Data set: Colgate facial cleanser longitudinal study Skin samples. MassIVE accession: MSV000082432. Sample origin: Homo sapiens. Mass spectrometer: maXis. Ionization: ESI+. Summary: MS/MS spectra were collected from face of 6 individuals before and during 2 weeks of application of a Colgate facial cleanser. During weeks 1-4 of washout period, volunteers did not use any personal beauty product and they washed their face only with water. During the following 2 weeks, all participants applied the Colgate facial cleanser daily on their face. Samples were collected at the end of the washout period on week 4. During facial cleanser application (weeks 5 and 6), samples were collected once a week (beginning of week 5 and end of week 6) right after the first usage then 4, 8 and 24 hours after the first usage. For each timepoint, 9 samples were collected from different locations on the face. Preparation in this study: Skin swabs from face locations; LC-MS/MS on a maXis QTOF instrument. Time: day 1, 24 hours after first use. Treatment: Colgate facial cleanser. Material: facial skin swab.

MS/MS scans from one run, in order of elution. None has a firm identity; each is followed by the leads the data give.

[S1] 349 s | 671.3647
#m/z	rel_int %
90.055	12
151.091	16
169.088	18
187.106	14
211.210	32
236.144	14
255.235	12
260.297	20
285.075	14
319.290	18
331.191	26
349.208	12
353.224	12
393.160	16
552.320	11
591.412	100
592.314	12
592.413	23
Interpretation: Best ion formula, uncertain: C29H60NaO13S+. Another ion of the same compound would help confirm this.

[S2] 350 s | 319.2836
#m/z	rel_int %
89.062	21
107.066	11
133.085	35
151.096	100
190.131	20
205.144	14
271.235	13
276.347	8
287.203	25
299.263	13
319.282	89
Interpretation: Likely formula C18H38O4 ([M+H]+, ion C18H39O4+). A better scan would help confirm this.
Annotated peaks: m/z 151.096 C6H15O4+ | m/z 205.144 C10H21O4+ | m/z 319.282 C18H39O4+ (precursor)
Ranked candidates for C18H38O4 [M+H]+: Triethylene Glycol Monododecyl Ether, CCCCCCCCCCCCOCCOCCOCCO (0.30) | none of these (0.70)

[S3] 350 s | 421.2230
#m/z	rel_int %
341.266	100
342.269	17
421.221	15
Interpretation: Likely formula C18H38O7S ([M+Na]+, ion C18H38NaO7S+). Likely class: Organic sulfuric acids and derivatives. A better scan would help confirm this.
Annotated peaks: m/z 341.266 C18H38NaO4+ (loss of SO3) | m/z 421.221 C18H38NaO7S+ (precursor)
Ranked candidates for C18H38O7S [M+Na]+: 2-[2-(2-dodecoxyethoxy)ethoxy]ethyl hydrogen sulfate, CCCCCCCCCCCCOCCOCCOCCOS(=O)(=O)O (0.37) | none of these (0.63)

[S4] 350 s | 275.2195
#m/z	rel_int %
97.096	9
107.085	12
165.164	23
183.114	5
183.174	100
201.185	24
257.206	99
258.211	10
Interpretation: Probably MG 12:0, C15H30O4, as [M+H]+.
Annotated peaks: m/z 107.085 C8H11+ | m/z 165.164 C12H21+ | m/z 183.174 C12H23O+ (loss of C3H8O3) | m/z 201.185 C12H25O2+ (loss of C3H6O2)

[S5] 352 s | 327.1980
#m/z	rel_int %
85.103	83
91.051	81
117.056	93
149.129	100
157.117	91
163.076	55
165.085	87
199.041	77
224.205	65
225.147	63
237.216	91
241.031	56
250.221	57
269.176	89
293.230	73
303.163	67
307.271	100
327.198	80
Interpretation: Best ion formula, uncertain: C18H31O3S+. A better scan would help confirm this. Much of the strong signal is not assigned to this ion.

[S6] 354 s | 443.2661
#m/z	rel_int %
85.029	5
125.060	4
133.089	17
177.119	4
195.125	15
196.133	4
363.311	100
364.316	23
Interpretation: Tentatively CCCCCCCCCCCCOCCOCCOCCOCCOS(=O)(=O)O or a related isomer (C20H42O8S, [M+H]+). A better scan would help confirm this.
Annotated peaks: m/z 85.029 C4H5O2+ | m/z 125.060 C7H9O2+ | m/z 363.311 C20H43O5+ (loss of SO3)
Ranked candidates for C20H42O8S [M+H]+: CCCCCCCCCCCCOCCOCCOCCOCCOS(=O)(=O)O (0.53) | none of these (0.47)

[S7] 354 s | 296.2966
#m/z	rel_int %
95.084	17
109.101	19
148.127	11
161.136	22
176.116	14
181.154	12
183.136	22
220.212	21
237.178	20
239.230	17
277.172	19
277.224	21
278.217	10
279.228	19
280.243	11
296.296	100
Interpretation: Best ion formula, uncertain: C19H38NO+. A better scan would help confirm this. Much of the strong signal is not assigned to this ion.

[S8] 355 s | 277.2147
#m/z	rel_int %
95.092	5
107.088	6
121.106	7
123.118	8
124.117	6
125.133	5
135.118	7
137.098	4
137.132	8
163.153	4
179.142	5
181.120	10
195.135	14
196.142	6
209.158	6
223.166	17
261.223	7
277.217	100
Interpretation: Small ions: 125.133 C9H17+. No confident formula. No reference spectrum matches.

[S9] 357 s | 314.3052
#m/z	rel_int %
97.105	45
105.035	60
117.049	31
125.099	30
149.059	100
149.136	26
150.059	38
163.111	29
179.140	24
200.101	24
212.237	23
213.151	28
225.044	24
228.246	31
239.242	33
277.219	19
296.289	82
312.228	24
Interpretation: Best ion formula, uncertain: C19H40NO2+. Much of the strong signal is not assigned to this ion.

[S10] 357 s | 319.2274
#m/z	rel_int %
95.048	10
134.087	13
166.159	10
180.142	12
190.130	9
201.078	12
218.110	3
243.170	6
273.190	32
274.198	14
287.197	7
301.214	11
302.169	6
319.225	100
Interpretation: Best ion formula, uncertain: C20H31O3+. A better scan would help confirm this.

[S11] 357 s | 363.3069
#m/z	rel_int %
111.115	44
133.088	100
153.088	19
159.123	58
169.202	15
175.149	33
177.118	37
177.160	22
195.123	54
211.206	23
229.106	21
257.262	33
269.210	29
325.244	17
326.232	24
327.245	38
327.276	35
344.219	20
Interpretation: The ion is C20H43O5+. A better scan would help confirm this. Much of the strong signal is not assigned to this ion.

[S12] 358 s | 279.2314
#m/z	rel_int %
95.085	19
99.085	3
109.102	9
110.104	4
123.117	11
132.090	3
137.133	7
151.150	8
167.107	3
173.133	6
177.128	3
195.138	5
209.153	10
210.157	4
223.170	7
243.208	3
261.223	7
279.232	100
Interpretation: The ion is C18H31O2+. Likely class: Fatty Acyls.
Annotated peaks: m/z 95.085 C7H11+ | m/z 109.102 C8H13+ | m/z 123.117 C9H15+ | m/z 137.133 C10H17+ | m/z 167.107 C10H15O2+ | m/z 177.128 C12H17O+ | m/z 195.138 C12H19O2+ (loss of C6H12) | m/z 209.153 C13H21O2+ (loss of C5H10) | m/z 223.170 C14H23O2+ (loss of C4H8) | m/z 261.223 C18H29O+ (loss of H2O) | m/z 279.232 C18H31O2+ (precursor)

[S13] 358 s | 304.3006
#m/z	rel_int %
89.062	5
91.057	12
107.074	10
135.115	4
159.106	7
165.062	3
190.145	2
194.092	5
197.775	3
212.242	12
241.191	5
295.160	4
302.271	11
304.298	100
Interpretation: Best ion formula, uncertain: C21H38N+.

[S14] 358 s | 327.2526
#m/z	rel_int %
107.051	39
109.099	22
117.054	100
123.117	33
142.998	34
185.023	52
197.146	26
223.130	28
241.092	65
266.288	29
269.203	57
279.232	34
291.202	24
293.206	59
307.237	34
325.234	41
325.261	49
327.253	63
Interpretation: Best ion formula, uncertain: C19H35O4+. A better scan would help confirm this.

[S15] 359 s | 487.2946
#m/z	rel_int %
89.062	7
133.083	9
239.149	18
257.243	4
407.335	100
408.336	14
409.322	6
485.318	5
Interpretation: Best ion formula, uncertain: C30H44ClO3+. A better scan would help confirm this.
